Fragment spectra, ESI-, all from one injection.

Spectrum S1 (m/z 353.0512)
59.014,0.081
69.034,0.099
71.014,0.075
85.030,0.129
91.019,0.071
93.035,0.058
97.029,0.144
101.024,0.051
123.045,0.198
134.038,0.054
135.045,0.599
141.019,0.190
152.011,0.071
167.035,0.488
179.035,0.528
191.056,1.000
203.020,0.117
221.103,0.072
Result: Likely formula C15H14O10 ([M-H]-, ion C15H13O10-). Estimated probability 0.71.
Chance of each structure for C15H14O10 [M-H]-: O=C(C=Cc1ccc(O)c(O)c1)OC1C(O)C(=O)OC1C(O)C(=O)O, p=0.19; 2-caffeoylisocitric acid, O=C(O)CC(C(=O)O)C(OC(=O)C=Cc1ccc(O)c(O)c1)C(=O)O, p=0.15; something else, p=0.66
Peak formulas, by exact mass: 203.020: C7H7O7-; 179.035: C9H7O4-; 167.035: C8H7O4-; 141.019: C6H5O4-; 135.045: C8H7O2-; 123.045: C7H7O2-; 101.024: C4H5O3-; 97.029: C5H5O2-; 93.035: C6H5O-; 85.030: C4H5O2-; 71.014: C3H3O2-; 69.034: C4H5O-; 59.014: C2H3O2-

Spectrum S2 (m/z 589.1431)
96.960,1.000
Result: Formula candidates: C34H25N2O6S-, score 0.17. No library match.

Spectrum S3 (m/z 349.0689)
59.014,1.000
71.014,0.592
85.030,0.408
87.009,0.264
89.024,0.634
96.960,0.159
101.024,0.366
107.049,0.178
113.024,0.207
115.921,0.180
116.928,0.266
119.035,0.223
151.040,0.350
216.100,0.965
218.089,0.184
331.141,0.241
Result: Best ion formula, uncertain: C14H18ClO8-. Estimated probability 0.70.
Chance of each structure: Mandelic acid O-Glucopyranoside, O=C(O)C(OC1OC(CO)C(O)C(O)C1O)c1ccccc1 as [M+Cl]-, p=0.16; O=C1C=CC(O)(CCOC2OC(CO)C(O)C(O)C2O)C=C1Cl as [M-H]-, p=0.06; Phyllanthurinolactone, O=C1C=C2C=CC(OC3OC(CO)C(O)C(O)C3O)CC2O1 as [M+Cl]-, p=0.04; something else, p=0.74
Peak formulas, by exact mass: 151.040: C8H7O3-; 119.035: C4H7O4-; 113.024: C5H5O3-; 107.049: C7H7O-; 101.024: C4H5O3-; 89.024: C3H5O3-; 87.009: C3H3O3-; 85.030: C4H5O2-; 71.014: C3H3O2-; 59.014: C2H3O2-

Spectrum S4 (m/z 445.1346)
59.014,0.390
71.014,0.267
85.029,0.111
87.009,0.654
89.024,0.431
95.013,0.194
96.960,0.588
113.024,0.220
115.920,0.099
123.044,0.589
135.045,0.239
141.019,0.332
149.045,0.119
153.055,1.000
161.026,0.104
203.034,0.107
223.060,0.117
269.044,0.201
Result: Likely formula C19H26O12 ([M-H]-, ion C19H25O12-). Estimated probability 0.87.
Peak formulas, by exact mass: 223.060: C11H11O5-; 153.055: C8H9O3-; 149.045: C5H9O5-; 141.019: C6H5O4-; 135.045: C8H7O2-; 123.044: C7H7O2-; 113.024: C5H5O3-; 95.013: C5H3O2-; 89.024: C3H5O3-; 87.009: C3H3O3-; 85.029: C4H5O2-; 71.014: C3H3O2-; 59.014: C2H3O2-

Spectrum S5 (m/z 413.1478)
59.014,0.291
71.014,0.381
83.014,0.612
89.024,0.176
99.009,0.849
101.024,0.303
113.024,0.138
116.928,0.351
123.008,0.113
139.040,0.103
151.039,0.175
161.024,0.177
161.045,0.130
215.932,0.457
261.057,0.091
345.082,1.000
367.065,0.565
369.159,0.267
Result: Small ions: 161.045 C6H9O5-, 151.039 C8H7O3-, 139.040 C7H7O3-, 113.024 C5H5O3-, 101.024 C4H5O3-, 99.009 C4H3O3-, 89.024 C3H5O3-, 83.014 C4H3O2-, 71.014 C3H3O2-, 59.014 C2H3O2-. No confident formula. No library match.

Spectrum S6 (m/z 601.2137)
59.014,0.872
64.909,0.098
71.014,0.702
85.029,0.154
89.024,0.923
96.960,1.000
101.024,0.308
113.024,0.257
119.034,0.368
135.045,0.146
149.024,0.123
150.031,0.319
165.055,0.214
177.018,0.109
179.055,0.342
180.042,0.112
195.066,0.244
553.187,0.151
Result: Small ions: 149.024 C8H5O3-, 119.034 C4H7O4-, 113.024 C5H5O3-, 101.024 C4H5O3-, 89.024 C3H5O3-, 85.029 C4H5O2-, 71.014 C3H3O2-, 59.014 C2H3O2-. No confident formula. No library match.

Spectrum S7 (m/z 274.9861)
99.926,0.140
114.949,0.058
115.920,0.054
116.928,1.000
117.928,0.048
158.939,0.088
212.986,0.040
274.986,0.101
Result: Likely inorganic or metal-containing ion. Estimated probability 0.65.

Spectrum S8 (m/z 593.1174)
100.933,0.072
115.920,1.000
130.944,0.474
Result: Likely inorganic or metal-containing ion. Estimated probability 0.65.

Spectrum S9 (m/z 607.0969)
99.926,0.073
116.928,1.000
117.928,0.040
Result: Likely inorganic or metal-containing ion. Estimated probability 0.65.

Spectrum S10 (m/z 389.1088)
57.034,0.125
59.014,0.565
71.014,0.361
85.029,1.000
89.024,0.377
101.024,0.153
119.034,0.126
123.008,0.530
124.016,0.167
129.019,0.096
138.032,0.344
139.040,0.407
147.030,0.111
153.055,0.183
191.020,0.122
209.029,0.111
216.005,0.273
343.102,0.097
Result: Best ion formula, uncertain: C16H21O11-. Estimated probability 0.59.
Peak formulas, by exact mass: 343.102: C15H19O9- (CH2O2 lost); 209.029: C6H9O8-; 191.020: C6H7O7-; 153.055: C8H9O3-; 147.030: C5H7O5-; 139.040: C7H7O3-; 138.032: C7H6O3-•; 129.019: C5H5O4-; 124.016: C6H4O3-•; 119.034: C4H7O4-; 101.024: C4H5O3-; 89.024: C3H5O3-; 85.029: C4H5O2-; 71.014: C3H3O2-; 59.014: C2H3O2-; 57.034: C3H5O-

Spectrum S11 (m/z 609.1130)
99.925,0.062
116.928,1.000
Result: Likely inorganic or metal-containing ion. Estimated probability 0.65.

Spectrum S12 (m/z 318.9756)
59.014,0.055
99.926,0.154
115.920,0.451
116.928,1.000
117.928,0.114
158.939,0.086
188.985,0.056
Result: Likely inorganic or metal-containing ion. Estimated probability 0.80.

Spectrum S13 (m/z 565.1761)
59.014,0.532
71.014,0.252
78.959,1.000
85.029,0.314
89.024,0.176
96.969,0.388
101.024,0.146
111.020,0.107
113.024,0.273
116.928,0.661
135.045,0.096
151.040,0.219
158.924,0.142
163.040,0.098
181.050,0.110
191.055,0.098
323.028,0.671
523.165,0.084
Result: Best ion formula, uncertain: C23H33O16-.

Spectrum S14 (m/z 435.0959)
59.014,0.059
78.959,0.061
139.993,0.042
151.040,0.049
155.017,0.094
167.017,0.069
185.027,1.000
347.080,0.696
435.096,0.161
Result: Formula candidates: C17H23O11S-, score 0.57. Under C17H23O11S-: main product ions: 347.080 C14H19O8S-, 185.027 C8H9O3S-, 167.017 C8H7O2S-, 155.017 C7H7O2S-, 151.040 C8H7O3-, 59.014 C2H3O2-. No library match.

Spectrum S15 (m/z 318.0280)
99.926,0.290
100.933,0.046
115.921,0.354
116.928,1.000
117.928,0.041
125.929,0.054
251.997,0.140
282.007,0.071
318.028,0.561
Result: Likely inorganic or metal-containing ion. Estimated probability 0.80.

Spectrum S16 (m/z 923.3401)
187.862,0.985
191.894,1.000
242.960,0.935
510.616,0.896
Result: Best ion formula, uncertain: C40H59O24-. Another ion of the same compound would help confirm this. Some main peaks are unassigned, so the spectrum may be mixed.

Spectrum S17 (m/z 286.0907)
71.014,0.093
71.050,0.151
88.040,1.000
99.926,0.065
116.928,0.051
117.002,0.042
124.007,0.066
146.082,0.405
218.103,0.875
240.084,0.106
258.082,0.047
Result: Best ion formula, uncertain: C10H17NNaO7-. Another ion of the same compound would help confirm this. Estimated probability 0.88.
Peak formulas, by exact mass: 240.084: C9H15NNaO5- (CH2O2 lost); 218.103: C9H16NO5- (CHNaO2 lost); 146.082: C6H12NO3-; 88.040: C3H6NO2-; 71.050: C4H7O-; 71.014: C3H3O2-

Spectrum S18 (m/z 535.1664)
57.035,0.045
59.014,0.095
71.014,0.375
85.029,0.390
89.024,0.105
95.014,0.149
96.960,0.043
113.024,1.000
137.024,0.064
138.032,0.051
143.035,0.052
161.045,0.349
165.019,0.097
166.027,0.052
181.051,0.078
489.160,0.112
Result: Best ion formula, uncertain: C22H31O15-. Estimated probability 0.89.
Peak formulas, by exact mass: 489.160: C21H29O13- (CH2O2 lost); 181.051: C9H9O4-; 165.019: C8H5O4-; 161.045: C6H9O5-; 143.035: C6H7O4-; 137.024: C7H5O3-; 113.024: C5H5O3-; 95.014: C5H3O2-; 89.024: C3H5O3-; 85.029: C4H5O2-; 71.014: C3H3O2-; 59.014: C2H3O2-; 57.035: C3H5O-

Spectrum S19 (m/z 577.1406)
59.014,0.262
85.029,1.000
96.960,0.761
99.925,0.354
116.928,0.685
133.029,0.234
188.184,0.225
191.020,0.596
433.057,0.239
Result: Small ions: 85.029 C4H5O2-, 59.014 C2H3O2-. No confident formula. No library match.

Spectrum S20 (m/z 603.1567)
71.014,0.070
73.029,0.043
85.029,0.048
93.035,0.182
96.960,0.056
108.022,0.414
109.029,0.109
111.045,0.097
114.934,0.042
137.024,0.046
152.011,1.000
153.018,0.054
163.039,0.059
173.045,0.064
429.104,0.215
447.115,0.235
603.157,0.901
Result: Likely formula C25H32O17 ([M-H]-, ion C25H31O17-). Estimated probability 0.84.
Peak formulas, by exact mass: 603.157: C25H31O17- (precursor); 447.115: C18H23O13-; 429.104: C18H21O12-; 173.045: C7H9O5-; 163.039: C9H7O3-; 153.018: C7H5O4-; 152.011: C7H4O4-•; 137.024: C7H5O3-; 111.045: C6H7O2-; 109.029: C6H5O2-; 108.022: C6H4O2-•; 93.035: C6H5O-; 85.029: C4H5O2-; 73.029: C3H5O2-; 71.014: C3H3O2-

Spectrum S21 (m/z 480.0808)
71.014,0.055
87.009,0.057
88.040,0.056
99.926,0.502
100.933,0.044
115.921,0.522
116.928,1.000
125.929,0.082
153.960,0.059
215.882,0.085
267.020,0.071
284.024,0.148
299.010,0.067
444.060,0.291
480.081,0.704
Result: Losses from the precursor: 2 H2O to 444.060. Small ions: 88.040 C3H6NO2-, 87.009 C3H3O3-, 71.014 C3H3O2-. No confident formula. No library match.

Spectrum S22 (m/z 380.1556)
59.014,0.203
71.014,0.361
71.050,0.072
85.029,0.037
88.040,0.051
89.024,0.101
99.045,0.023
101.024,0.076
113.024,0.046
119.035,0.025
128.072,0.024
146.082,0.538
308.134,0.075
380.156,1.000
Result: Likely CC(C)(COC1OC(CO)C(O)C(O)C1O)C(O)C(=O)NCCC(=O)O or a close isomer (C15H27NO10, [M-H]-). Likely class: Fatty Acyls. Estimated probability 0.71.
Chance of each structure for C15H27NO10 [M-H]-: CC(C)(COC1OC(CO)C(O)C(O)C1O)C(O)C(=O)NCCC(=O)O, p=0.71; something else, p=0.29
Peak formulas, by exact mass: 380.156: C15H26NO10- (precursor); 308.134: C12H22NO8- (C3H4O2 lost); 146.082: C6H12NO3-; 128.072: C6H10NO2-; 119.035: C4H7O4-; 113.024: C5H5O3-; 101.024: C4H5O3-; 99.045: C5H7O2-; 89.024: C3H5O3-; 88.040: C3H6NO2-; 85.029: C4H5O2-; 71.050: C4H7O-; 71.014: C3H3O2-; 59.014: C2H3O2-

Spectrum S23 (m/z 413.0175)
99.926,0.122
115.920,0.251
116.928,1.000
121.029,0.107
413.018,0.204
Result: Likely inorganic or metal-containing ion. Estimated probability 0.65.

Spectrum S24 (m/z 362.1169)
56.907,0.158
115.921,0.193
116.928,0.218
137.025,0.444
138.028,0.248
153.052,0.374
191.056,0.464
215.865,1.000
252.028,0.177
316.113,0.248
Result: Composition C15H21O10-; not identified further. The selected precursor is its M+1 isotope peak.

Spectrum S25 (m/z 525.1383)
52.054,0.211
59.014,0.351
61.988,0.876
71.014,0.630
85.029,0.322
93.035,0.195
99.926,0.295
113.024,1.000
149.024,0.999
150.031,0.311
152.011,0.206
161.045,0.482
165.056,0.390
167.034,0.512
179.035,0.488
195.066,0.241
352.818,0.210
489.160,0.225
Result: Small ions: 161.045 C6H9O5-, 113.024 C5H5O3-, 93.035 C6H5O-, 85.029 C4H5O2-, 71.014 C3H3O2-, 59.014 C2H3O2-. No confident formula. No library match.
